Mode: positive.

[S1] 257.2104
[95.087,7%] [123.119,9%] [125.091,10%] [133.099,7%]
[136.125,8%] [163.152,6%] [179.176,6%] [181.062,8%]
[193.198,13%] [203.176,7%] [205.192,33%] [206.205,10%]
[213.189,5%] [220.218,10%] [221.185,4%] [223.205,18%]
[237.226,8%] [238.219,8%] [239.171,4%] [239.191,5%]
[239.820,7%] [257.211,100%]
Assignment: Best ion formula, uncertain: C15H29O3+. Retention 343 s.

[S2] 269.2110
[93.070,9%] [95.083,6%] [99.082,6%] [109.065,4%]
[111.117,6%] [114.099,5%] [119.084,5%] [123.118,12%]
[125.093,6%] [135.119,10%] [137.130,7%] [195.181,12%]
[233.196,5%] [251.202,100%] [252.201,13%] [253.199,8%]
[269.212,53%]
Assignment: Likely formula C16H28O3 ([M+H]+, ion C16H29O3+). A better scan would help confirm this. Confidence 0.77. Retention 344 s.
Annotated peaks: 93.070 = C7H9+; 99.082 = C6H11O+; 109.065 = C7H9O+; 111.117 = C8H15+; 251.202 = C16H27O2+ (H2O lost); 269.212 = C16H29O3+ (precursor)

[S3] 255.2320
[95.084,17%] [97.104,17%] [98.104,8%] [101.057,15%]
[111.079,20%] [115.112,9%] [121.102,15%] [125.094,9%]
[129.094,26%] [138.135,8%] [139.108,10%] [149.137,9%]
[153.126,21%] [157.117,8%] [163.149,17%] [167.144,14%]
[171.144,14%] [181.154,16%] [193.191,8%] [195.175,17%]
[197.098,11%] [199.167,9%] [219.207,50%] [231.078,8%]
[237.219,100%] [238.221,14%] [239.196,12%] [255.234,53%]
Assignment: Fragments with one fitting formula: 167.144 C11H19O+. Retention 344 s.

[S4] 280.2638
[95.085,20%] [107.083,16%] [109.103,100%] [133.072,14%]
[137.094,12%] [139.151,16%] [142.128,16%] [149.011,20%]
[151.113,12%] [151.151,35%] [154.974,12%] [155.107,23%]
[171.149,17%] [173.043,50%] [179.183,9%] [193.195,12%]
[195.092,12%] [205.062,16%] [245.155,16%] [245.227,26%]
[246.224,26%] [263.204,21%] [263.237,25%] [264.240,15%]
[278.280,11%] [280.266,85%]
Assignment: Losses from the precursor: NH3 to 263.237, H2O + NH3 to 245.227. Fragments with one fitting formula: 151.113 C10H15O+. Retention 345 s.

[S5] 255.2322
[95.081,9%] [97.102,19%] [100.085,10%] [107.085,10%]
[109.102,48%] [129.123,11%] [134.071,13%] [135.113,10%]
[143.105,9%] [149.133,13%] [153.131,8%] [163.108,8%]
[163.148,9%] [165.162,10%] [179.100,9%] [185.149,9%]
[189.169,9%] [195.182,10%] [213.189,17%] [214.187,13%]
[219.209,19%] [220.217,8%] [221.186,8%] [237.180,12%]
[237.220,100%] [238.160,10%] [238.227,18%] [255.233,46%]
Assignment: Likely formula C16H30O2 ([M+H]+, ion C16H31O2+). Confidence 0.84. Retention 345 s.
Ranked candidates for C16H30O2 [M+H]+: 5-hexadecanolide, CCCCCCCCCCCC1CCCC(=O)O1 (37%); other (63%)
Annotated peaks: 97.102 = C7H13+; 107.085 = C8H11+; 109.102 = C8H13+; 143.105 = C8H15O2+; 219.209 = C16H27+ (2 H2O lost); 237.220 = C16H29O+ (H2O lost); 255.233 = C16H31O2+ (precursor)

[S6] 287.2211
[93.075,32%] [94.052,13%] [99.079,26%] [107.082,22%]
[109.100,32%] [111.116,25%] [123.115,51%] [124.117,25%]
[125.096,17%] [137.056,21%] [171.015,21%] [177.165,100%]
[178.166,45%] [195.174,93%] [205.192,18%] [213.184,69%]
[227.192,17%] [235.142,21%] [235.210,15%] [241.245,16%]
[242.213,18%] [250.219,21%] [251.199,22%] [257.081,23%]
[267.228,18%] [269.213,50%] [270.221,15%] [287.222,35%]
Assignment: Likely formula C16H30O4 ([M+H]+, ion C16H31O4+). Retention 346 s.

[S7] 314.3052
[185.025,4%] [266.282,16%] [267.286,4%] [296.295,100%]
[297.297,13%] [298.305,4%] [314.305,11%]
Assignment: Composition C19H40NO2+; not identified further. A better scan would help confirm this. Confidence 0.91. Retention 347 s.
Annotated peaks: 266.282 = C18H36N+ (CH4O2 lost); 296.295 = C19H38NO+ (H2O lost); 314.305 = C19H40NO2+ (precursor)

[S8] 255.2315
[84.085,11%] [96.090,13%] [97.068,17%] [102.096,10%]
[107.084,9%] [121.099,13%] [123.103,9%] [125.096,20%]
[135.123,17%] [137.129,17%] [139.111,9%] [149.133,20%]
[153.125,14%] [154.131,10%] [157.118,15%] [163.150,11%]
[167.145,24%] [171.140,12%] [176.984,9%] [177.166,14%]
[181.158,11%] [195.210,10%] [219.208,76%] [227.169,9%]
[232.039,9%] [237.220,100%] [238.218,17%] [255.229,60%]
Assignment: Composition C16H31O2+; not identified further. Retention 347 s.

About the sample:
Source: Homo sapiens
Acquired on: maXis
Preparation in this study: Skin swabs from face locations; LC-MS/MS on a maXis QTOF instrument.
Treatment: Colgate facial cleanser
Material: facial skin swab
Time: day 14, 88 hours after use
Study: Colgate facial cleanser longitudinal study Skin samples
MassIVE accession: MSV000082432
